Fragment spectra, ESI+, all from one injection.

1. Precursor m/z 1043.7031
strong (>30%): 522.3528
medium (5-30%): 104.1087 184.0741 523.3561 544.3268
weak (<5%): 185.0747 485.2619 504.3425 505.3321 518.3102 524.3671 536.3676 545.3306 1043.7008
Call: Composition C52H105N2O14P2+; not identified further. Some main peaks are unassigned, so the spectrum may be mixed. Observed at 6.1 min.

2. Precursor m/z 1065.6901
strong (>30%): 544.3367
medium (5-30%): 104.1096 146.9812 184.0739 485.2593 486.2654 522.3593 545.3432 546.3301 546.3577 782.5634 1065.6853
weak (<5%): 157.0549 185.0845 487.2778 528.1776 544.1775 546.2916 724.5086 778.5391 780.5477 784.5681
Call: Composition C52H104N2NaO14P2+; not identified further. Some main peaks are unassigned, so the spectrum may be mixed. Observed at 6.1 min.

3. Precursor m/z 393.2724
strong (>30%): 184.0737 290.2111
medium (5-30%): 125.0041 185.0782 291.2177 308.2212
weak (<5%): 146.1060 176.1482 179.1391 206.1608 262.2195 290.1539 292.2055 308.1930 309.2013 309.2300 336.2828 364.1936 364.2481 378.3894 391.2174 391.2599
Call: Formula candidates: C22H37N2O4+, score 0.17. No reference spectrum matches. Observed at 6.1 min.

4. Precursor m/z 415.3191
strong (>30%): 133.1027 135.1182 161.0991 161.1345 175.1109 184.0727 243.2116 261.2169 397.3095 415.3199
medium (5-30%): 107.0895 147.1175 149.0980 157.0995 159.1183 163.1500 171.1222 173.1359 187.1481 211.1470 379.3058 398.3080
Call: Precursor loses H2O to 397.3095. Fragments with one fitting formula: 159.1183 C12H15+, 147.1175 C11H15+, 135.1182 C10H15+. No confident formula. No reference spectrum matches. Observed at 6.2 min.

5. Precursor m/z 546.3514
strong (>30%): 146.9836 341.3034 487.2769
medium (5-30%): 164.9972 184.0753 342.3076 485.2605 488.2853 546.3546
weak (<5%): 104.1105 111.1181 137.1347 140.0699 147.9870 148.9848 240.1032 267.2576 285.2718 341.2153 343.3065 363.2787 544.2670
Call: Probably LPC 18:0, C26H54NO7P, as [M+Na]+. Observed at 6.3 min.
Annotated peaks: 146.9836: C4H4O4P+ | 341.3034: C21H41O3+ | 487.2769: C23H45NaO7P+ loss of C3H9N | 546.3546: C26H54NNaO7P+ precursor

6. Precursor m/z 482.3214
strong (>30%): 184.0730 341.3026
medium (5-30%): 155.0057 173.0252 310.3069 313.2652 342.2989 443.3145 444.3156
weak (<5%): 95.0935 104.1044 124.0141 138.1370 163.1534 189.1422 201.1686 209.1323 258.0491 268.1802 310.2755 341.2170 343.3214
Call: Tentative composition C23H49NO7P+. This ion alone may not settle the call. Observed at 6.4 min.

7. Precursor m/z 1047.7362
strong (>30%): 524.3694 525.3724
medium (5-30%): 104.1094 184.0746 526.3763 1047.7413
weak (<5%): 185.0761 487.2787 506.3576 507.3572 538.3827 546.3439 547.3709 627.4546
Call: Composition C52H109N2O14P2+; not identified further. Some main peaks are unassigned, so the spectrum may be mixed. Observed at 6.4 min.

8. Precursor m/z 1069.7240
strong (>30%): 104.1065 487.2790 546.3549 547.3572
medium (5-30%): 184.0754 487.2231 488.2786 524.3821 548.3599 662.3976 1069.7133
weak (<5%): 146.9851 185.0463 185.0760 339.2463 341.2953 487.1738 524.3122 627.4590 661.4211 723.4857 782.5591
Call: Composition C52H108N2NaO14P2+; not identified further. Some main peaks are unassigned, so the spectrum may be mixed. Observed at 6.5 min.

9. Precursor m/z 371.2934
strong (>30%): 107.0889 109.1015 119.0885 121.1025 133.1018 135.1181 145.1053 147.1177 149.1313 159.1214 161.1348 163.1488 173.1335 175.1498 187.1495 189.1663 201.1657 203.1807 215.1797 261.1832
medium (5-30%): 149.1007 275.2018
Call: Formula candidates: C25H39O2+, score 0.65. Under C25H39O2+: peaks explained: 275.2018 C18H27O2+, 215.1797 C16H23+, 203.1807 C15H23+, 201.1657 C15H21+, 187.1495 C14H19+, 175.1498 C13H19+, 173.1335 C13H17+, 163.1488 C12H19+, 147.1177 C11H15+, 135.1181 C10H15+, 133.1018 C10H13+, 121.1025 C9H13+, 109.1015 C8H13+. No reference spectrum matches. Observed at 6.5 min.

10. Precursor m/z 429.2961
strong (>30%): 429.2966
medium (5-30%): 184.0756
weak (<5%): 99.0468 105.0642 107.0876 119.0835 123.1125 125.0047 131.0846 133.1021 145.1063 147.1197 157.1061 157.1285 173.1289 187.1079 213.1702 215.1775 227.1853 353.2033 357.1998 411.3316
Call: Fragments with one fitting formula: 133.1021 C10H13+. No confident formula. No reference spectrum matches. Observed at 6.5 min.

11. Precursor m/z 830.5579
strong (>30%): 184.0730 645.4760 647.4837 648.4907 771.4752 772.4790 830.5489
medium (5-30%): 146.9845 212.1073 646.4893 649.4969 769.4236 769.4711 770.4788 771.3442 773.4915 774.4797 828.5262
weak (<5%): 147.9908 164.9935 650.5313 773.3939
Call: Tentative composition C42H82NNaO11P+. Observed at 6.7 min.
Annotated peaks: 146.9845: C4H4O4P+ | 164.9935: C2H7NaO5P+ | 212.1073: C14H14NO+ | 771.4752: C39H73NaO11P+ loss of C3H9N | 773.4915: C39H75NaO11P+ loss of C3H7N | 830.5489: C42H82NNaO11P+ precursor

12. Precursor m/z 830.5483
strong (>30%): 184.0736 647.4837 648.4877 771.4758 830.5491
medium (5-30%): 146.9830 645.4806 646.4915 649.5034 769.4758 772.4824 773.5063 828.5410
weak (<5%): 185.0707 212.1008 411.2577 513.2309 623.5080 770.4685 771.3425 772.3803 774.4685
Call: Probably PC 34:1;O3, C42H82NO11P, as [M+Na]+. Observed at 6.7 min.
Annotated peaks: 146.9830: C2H5NaO4P+ | 771.4758: C39H73NaO11P+ loss of C3H9N | 830.5491: C42H82NNaO11P+ precursor

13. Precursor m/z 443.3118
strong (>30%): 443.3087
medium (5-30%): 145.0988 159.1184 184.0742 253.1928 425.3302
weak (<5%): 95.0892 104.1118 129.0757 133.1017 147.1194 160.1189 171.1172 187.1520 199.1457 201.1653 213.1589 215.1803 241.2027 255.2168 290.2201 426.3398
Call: Fragments with one fitting formula: 171.1172 C13H15+, 133.1017 C10H13+. No confident formula. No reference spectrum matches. Observed at 6.7 min.

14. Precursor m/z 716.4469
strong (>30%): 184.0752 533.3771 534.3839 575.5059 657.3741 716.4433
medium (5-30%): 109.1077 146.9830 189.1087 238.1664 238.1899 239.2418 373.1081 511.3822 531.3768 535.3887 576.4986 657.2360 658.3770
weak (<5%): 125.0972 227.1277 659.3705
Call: Tentative composition C35H68NNaO10P+. Observed at 6.9 min.
Annotated peaks: 125.0972: C8H13O+ | 146.9830: C2H5NaO4P+ | 227.1277: C12H19O4+ | 238.1664: C10H24NO5+ | 531.3768: C27H57NaO6P+ | 576.4986: C34H67NNaO4+ | 657.3741: C32H59NaO10P+ loss of C3H9N | 716.4433: C35H68NNaO10P+ precursor

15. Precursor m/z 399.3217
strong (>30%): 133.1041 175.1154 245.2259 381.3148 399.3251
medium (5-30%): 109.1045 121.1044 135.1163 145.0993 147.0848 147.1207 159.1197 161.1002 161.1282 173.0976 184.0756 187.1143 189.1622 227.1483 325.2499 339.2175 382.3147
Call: Tentative composition C27H43O2+. This scan alone may not settle the call. Some main peaks are unassigned, so the spectrum may be mixed. Observed at 7.2 min.

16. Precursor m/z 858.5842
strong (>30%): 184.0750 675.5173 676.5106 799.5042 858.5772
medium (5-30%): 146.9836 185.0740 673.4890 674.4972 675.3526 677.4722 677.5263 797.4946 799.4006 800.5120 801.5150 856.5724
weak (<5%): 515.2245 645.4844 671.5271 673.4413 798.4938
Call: Likely formula C46H84NO11P ([M+H]+, ion C46H85NO11P+). This scan alone may not settle the call. Observed at 7.3 min.
Annotated peaks: 146.9836: C4H4O4P+ | 676.5106: C40H71NO5P+ | 677.5263: C41H74O5P+ | 800.5120: C42H75NO11P+ loss of C4H10 | 858.5772: C46H85NO11P+ precursor

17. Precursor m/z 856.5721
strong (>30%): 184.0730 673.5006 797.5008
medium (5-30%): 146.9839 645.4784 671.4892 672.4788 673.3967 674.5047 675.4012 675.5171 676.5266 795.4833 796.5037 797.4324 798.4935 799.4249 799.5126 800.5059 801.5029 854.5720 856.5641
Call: Tentative composition C44H84NNaO11P+. Observed at 7.6 min.
Annotated peaks: 146.9839: C4H4O4P+ | 797.5008: C41H75NaO11P+ loss of C3H9N | 798.4935: C40H74NNaO11P+ loss of C4H10 | 799.5126: C41H77NaO11P+ loss of C3H7N | 800.5059: C40H76NNaO11P+ loss of C4H8 | 856.5641: C44H84NNaO11P+ precursor

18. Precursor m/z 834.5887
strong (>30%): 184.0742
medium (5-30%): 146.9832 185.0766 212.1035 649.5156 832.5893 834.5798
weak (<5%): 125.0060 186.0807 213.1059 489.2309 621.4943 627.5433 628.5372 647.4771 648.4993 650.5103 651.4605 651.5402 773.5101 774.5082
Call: A weak lead: PC 40:7, C48H82NO8P, [M+H]+. The selected precursor is its M+2 isotope peak. Observed at 7.6 min.

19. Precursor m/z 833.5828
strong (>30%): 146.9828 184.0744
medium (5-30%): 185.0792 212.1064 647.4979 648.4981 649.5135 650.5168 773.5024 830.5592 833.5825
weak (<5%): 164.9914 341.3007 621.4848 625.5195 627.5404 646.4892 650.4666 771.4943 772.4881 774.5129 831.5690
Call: A weak lead: PC 40:7, C48H82NO8P, [M+H]+. The selected precursor is its M+1 isotope peak. Observed at 7.8 min.

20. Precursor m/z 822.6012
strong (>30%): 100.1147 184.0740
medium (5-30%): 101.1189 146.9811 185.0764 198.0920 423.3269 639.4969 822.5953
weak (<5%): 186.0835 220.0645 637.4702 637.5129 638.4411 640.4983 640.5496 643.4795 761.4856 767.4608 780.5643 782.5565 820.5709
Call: Tentative composition C47H85NO8P+. Observed at 8.0 min.

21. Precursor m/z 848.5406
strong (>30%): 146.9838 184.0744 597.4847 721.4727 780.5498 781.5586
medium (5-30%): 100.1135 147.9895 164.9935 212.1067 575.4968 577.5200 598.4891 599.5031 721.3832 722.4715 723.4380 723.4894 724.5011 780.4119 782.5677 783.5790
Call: Tentative composition C45H80NNaO10P+. This ion alone may not settle the call. Observed at 8.1 min.
Annotated peaks: 146.9838: C4H4O4P+ | 164.9935: C2H7NaO5P+ | 212.1067: C14H14NO+ | 781.5586: C44H80NO8P+•

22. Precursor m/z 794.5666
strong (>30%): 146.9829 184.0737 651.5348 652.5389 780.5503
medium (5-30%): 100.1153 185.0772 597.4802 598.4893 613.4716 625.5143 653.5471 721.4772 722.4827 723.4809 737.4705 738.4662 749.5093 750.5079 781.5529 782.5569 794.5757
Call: Composition C45H81NO8P+; not identified further. Likely class: Glycerophospholipids. This scan alone may not settle the call. Observed at 8.1 min.
Annotated peaks: 721.4772: C41H70O8P+ loss of C4H11N | 749.5093: C43H74O8P+ loss of C2H7N | 750.5079: C42H73NO8P+ loss of C3H8 | 780.5503: C44H79NO8P+ loss of CH2 | 794.5757: C45H81NO8P+ precursor

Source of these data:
Source given for the study: animalia
Acquired on: maXis
Preparation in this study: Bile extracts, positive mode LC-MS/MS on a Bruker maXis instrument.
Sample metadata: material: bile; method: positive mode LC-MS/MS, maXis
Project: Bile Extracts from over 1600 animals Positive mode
